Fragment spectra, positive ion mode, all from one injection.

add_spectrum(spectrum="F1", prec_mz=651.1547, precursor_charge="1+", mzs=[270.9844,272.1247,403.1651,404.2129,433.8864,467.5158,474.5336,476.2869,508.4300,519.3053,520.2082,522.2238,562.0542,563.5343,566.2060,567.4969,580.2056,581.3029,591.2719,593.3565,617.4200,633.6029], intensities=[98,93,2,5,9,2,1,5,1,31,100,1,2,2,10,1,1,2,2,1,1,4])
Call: Ion formula C29H31O17+; adduct and structure open. This scan alone may not settle the call. Some main peaks are unassigned, so the spectrum may be mixed. Elutes at 71.4 min. Collision energy 35.

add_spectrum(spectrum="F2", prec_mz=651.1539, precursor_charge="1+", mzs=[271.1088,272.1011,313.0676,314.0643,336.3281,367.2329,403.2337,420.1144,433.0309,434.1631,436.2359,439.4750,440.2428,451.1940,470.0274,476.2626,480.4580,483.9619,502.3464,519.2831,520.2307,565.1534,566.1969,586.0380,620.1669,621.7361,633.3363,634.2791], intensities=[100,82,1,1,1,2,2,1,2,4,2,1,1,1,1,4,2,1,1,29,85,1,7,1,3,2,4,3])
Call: Ion formula C29H31O17+; adduct and structure open. This scan alone may not settle the call. Some main peaks are unassigned, so the spectrum may be mixed. Elutes at 71.5 min. Collision energy 35.

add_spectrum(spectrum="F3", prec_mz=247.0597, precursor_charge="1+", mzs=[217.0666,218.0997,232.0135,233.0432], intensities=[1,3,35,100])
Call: Ion formula C13H11O5+; adduct and structure open. This scan alone may not settle the call. Elutes at 71.5 min. Collision energy 35.

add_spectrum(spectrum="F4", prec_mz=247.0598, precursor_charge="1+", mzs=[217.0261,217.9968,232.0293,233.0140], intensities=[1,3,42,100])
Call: Ion formula C13H11O5+; adduct and structure open. This scan alone may not settle the call. Some main peaks are unassigned, so the spectrum may be mixed. Elutes at 71.5 min. Collision energy 35.

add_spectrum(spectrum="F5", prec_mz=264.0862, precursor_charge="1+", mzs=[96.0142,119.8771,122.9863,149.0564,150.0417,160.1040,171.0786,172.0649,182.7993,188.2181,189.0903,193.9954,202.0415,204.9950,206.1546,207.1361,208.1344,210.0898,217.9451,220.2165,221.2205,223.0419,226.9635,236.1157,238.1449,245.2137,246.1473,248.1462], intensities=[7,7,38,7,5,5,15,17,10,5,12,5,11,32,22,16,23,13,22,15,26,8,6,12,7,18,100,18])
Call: Ion formula C13H14NO5+; adduct and structure open. This ion alone may not settle the call. Some main peaks are unassigned, so the spectrum may be mixed. Elutes at 71.5 min. Collision energy 35.

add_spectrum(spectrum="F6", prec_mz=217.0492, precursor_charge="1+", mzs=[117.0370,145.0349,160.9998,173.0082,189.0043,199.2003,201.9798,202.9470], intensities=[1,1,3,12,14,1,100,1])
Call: Ion formula C12H9O4+; adduct and structure open. This scan alone may not settle the call. Some main peaks are unassigned, so the spectrum may be mixed. Elutes at 71.5 min. Collision energy 35.

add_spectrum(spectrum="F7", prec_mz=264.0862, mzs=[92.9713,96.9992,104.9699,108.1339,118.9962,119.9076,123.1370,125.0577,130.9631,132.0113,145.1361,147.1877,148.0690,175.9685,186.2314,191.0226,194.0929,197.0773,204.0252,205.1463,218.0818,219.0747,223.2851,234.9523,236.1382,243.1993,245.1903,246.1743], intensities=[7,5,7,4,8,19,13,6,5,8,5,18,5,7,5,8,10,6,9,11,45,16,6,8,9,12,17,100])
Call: Ion formula C13H14NO5+; adduct and structure open. This ion alone may not settle the call. Some main peaks are unassigned, so the spectrum may be mixed. Elutes at 71.5 min. Collision energy 35.

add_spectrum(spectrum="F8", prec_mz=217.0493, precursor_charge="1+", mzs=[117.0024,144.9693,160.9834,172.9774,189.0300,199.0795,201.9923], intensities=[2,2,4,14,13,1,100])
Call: Ion formula C12H9O4+; adduct and structure open. This scan alone may not settle the call. Some main peaks are unassigned, so the spectrum may be mixed. Elutes at 71.6 min. Collision energy 35.

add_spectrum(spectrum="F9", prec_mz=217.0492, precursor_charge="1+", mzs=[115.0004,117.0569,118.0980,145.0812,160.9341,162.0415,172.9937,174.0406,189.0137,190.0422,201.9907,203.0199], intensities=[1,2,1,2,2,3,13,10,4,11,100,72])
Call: Ion formula C12H9O4+; adduct and structure open. This scan alone may not settle the call. Some main peaks are unassigned, so the spectrum may be mixed. Elutes at 71.6 min. Collision energy 35.

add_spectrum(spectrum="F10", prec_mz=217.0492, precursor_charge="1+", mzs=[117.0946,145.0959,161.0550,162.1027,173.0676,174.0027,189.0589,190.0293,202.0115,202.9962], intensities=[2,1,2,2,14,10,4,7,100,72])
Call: Ion formula C12H9O4+; adduct and structure open. This scan alone may not settle the call. Some main peaks are unassigned, so the spectrum may be mixed. Elutes at 71.6 min. Collision energy 35.

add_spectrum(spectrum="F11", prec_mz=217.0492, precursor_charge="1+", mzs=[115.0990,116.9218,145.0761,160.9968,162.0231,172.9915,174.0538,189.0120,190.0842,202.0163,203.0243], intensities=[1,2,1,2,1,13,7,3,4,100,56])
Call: Ion formula C12H9O4+; adduct and structure open. This scan alone may not settle the call. Some main peaks are unassigned, so the spectrum may be mixed. Elutes at 71.7 min. Collision energy 35.

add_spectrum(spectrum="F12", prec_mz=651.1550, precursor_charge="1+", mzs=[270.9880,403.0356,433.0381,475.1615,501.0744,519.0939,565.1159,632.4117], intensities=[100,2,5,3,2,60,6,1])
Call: Ion C29H31O17+, likely [M+H]+ of C29H30O17; structure open. This scan alone may not settle the call. (p = 0.77). Elutes at 71.7 min. Collision energy 35.
Assigned peaks: 519.0939: C27H19O11+

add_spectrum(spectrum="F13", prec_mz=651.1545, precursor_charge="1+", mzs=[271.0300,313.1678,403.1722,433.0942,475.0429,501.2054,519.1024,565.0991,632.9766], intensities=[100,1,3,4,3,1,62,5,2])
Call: Ion C29H31O17+, likely [M+H]+ of C29H30O17; structure open. This scan alone may not settle the call. (p = 0.77). Elutes at 71.7 min. Collision energy 35.
Assigned peaks: 271.0300: C7H11O11+ | 565.0991: C28H21O13+ loss of CH10O4

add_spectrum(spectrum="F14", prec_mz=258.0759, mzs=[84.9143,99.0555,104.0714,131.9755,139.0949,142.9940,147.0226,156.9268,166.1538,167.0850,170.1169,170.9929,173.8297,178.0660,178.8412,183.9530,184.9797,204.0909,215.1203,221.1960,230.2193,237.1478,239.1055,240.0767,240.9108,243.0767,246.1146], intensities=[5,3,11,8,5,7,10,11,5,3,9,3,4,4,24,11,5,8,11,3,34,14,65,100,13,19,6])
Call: Ion formula probably C14H12NO4+. This ion alone may not settle the call. Some main peaks are unassigned, so the spectrum may be mixed. Elutes at 71.8 min. Collision energy 35.

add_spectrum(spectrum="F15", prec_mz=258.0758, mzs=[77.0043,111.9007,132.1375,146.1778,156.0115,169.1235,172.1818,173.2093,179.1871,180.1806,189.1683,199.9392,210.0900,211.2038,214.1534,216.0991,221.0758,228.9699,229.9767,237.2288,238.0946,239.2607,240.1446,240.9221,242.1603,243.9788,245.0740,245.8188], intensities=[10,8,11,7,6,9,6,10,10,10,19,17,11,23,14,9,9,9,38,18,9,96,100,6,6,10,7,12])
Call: Ion formula probably C14H12NO4+. This ion alone may not settle the call. Some main peaks are unassigned, so the spectrum may be mixed. Elutes at 71.8 min. Collision energy 35.

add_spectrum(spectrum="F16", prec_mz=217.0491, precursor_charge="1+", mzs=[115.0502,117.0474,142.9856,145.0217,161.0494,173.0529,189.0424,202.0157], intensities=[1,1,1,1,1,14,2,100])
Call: Ion formula C12H9O4+; adduct and structure open. This scan alone may not settle the call. Some main peaks are unassigned, so the spectrum may be mixed. Elutes at 71.9 min. Collision energy 35.

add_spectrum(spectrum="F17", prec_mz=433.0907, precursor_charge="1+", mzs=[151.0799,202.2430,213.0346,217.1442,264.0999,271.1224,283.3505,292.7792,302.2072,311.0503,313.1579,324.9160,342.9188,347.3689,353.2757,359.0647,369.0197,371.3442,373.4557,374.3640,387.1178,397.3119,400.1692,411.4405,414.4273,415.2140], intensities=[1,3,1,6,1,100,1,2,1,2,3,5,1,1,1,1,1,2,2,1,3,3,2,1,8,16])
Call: No annotation. Elutes at 71.9 min. Collision energy 35.

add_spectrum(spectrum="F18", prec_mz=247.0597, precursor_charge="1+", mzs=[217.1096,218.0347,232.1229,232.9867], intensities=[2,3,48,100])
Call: Ion formula C13H11O5+; adduct and structure open. This scan alone may not settle the call. Some main peaks are unassigned, so the spectrum may be mixed. Elutes at 71.9 min. Collision energy 35.

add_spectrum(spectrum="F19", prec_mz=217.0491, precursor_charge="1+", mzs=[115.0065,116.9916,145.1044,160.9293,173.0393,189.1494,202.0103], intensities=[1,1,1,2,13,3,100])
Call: Ion formula C12H9O4+; adduct and structure open. This scan alone may not settle the call. Some main peaks are unassigned, so the spectrum may be mixed. Elutes at 71.9 min. Collision energy 35.

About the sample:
Listed for the study as a whole: Petroselinum crispum, blank sample
Instrument: LTQ-FT (Thermo Fisher Scientific)
Run details: tissue: shoot; organism: Petroselinum crispum; cultivar: Paramount; treatment: greenhouse grown
Dataset: LC-MS analysis of parsley
